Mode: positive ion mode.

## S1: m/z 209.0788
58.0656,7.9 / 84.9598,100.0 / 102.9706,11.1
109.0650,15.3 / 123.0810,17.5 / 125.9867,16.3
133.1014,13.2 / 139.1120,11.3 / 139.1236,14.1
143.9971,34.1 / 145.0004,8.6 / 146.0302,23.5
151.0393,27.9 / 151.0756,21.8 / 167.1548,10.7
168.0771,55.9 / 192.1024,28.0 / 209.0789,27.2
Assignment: Composition C9H14NaO4+; not identified further. This ion alone may not settle the call. Much of the strong signal is not assigned to this ion. Observed at 3.5 min.

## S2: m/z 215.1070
69.0702,8.8 "C5H9+" / 72.0811,8.8 / 80.9480,54.8
81.0701,10.6 "C6H9+" / 90.9767,16.6 / 95.0856,44.4 "C7H11+"
97.0650,17.9 "C6H9O+" / 99.0445,7.2 "C5H7O2+" / 100.1122,11.9
105.0701,100.0 "C8H9+" / 106.0735,7.3 / 109.0650,8.4 "C7H9O+"
109.1015,11.1 / 123.0807,29.3 "C8H11O+" / 137.0602,64.8 "C8H9O2+"
161.1325,19.8 / 169.1701,8.7 / 215.1070,25.5 "precursor"
Assignment: Ion C14H15O2+, likely [M+H]+ of C14H14O2; structure open. Observed at 4.8 min.
Candidates for C14H14O2 [M+H]+, with the chance of each: 0.10 Phenylethyl resorcinol, CC(c1ccccc1)c1ccc(O)cc1O; 0.90 none of these

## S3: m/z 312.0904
52.9903,3.1 / 62.0688,3.0 / 76.9992,3.5
84.9598,4.4 / 87.9012,3.7 / 95.0855,5.4 "C7H11+"
105.0701,18.6 "C8H9+" / 123.0807,4.9 "C8H11O+" / 137.0606,18.5 "C8H9O2+"
156.0770,4.9 / 187.0463,4.7 / 215.1069,100.0 "C14H15O2+"
216.1104,21.1 / 220.9059,7.1 / 248.9011,8.8
266.9118,5.5
Assignment: Best ion formula, uncertain: C14H18NO5S+. Observed at 4.8 min.

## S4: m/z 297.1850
80.9482,6.2 / 82.9451,6.4 / 90.9767,17.2
91.8913,7.9 / 95.0858,8.0 "C7H11+" / 113.0599,7.0 "C6H9O2+"
119.0860,6.3 "C9H11+" / 131.0858,9.0 "C10H11+" / 145.1015,57.8 "C11H13+"
195.1175,16.5 "C15H15+" / 228.1340,5.5 / 236.1568,7.2 "C18H20+•"
250.9391,9.5 / 251.1793,14.0 "C19H23+" / 269.2590,6.9
270.9205,6.2 / 282.1618,21.6 "C19H22O2+•" / 297.1849,100.0 "precursor"
Assignment: Best ion formula, uncertain: C20H25O2+. Observed at 5.0 min.

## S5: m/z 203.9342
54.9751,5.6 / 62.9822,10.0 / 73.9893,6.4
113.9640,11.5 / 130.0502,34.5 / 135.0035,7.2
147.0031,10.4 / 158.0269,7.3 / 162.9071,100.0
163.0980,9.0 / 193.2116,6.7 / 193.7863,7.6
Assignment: Likely inorganic or metal-containing ion. Observed at 7.4 min.

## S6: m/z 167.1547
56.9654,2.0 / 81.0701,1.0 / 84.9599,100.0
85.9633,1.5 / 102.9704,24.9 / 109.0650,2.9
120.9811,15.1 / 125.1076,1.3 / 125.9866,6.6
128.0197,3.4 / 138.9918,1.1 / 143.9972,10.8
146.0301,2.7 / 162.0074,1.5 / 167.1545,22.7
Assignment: Best ion formula, uncertain: C10H19N2+. The call may need more than this one scan. Much of the strong signal is not assigned to this ion. Observed at 12.0 min.

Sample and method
Sample origin: Rattus norvegicus
Instrument: Q Exactive
Sample metadata: sex: female
Data set: Nicotine Feeding Response Metabolomics
Repository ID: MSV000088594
